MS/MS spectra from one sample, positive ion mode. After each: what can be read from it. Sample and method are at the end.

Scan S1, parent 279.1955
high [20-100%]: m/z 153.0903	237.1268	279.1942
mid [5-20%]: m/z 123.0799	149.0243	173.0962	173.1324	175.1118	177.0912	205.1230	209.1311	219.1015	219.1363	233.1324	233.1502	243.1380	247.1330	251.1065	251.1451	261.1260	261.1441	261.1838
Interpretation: Composition C17H27O3+; not identified further. Retention 477 s.

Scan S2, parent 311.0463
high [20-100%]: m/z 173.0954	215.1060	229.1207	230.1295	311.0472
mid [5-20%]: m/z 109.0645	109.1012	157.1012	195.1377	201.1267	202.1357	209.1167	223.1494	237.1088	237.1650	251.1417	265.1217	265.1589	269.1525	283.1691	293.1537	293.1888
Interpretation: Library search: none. No confident formula. Fragments with one fitting formula: 109.1012 C8H13+, 109.0645 C7H9O+. Retention 507 s.

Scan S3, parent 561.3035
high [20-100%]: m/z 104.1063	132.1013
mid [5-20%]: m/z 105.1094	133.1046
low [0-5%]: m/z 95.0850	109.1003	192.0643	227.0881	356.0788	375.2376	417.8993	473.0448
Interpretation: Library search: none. No confident formula. Fragments with one fitting formula: 132.1013 C6H14NO2+, 104.1063 C5H14NO+. Possible markers: 104.1063 (choline). Retention 549 s.

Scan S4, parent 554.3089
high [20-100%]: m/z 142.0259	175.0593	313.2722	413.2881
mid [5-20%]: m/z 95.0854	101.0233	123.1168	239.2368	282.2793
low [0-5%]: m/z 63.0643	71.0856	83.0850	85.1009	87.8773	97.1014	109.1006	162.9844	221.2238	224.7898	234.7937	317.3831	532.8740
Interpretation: Likely the lipid PE 20:1;O2 (C25H48NO10P, [M+H]+). Confidence 0.80. Retention 563 s.
Peak assignments: 95.0854 C7H11+; 101.0233 C4H5O3+; 109.1006 C8H13+; 123.1168 C9H15+; 142.0259 C2H9NO4P+; 175.0593 C7H11O5+; 239.2368 C16H31O+; 313.2722 C19H37O3+; 413.2881 C23H41O6+

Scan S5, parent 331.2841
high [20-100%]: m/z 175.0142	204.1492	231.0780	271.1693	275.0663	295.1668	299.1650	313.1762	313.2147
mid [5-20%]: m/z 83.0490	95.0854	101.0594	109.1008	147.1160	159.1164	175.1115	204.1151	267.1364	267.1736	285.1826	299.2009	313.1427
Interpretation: Ion formula probably C19H39O4+. Another ion of the same compound would help confirm this. Retention 585 s.

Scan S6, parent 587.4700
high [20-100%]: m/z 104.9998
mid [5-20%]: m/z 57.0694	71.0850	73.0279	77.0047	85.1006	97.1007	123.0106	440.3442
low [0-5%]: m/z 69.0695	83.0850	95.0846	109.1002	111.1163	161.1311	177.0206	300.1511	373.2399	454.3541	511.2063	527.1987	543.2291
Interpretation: Ion formula probably C34H67O5S+. Confidence 0.66. Retention 668 s.
Peak assignments: 57.0694 C4H9+; 69.0695 C5H9+; 71.0850 C5H11+; 73.0279 C3H5O2+; 77.0047 C2H5OS+; 83.0850 C6H11+; 85.1006 C6H13+; 97.1007 C7H13+; 104.9998 C3H5O2S+; 111.1163 C8H15+; 123.0106 C3H7O3S+
Ranked candidates for C34H66O5S [M+H]+: 0.15 CCCCCCCCCCCCCCOC(=O)CC[S+]([O-])CCC(=O)OCCCCCCCCCCCCCC (in silico); 0.85 not listed

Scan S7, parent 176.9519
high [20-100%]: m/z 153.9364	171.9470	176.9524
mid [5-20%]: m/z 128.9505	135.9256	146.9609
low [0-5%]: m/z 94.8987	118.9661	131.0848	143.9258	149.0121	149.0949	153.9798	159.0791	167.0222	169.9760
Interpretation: Reads as inorganic or metal-containing ion. Confidence 0.80. Retention 842 s.

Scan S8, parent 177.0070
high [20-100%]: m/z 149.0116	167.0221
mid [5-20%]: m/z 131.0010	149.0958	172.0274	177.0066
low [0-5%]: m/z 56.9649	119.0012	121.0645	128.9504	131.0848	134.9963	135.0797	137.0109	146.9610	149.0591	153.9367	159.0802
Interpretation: Reads as metal adduct ion. Confidence 0.89. Retention 900 s.

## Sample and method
Source given for the study: environmental samples
MS platform: LTQ Orbitrap Elite
This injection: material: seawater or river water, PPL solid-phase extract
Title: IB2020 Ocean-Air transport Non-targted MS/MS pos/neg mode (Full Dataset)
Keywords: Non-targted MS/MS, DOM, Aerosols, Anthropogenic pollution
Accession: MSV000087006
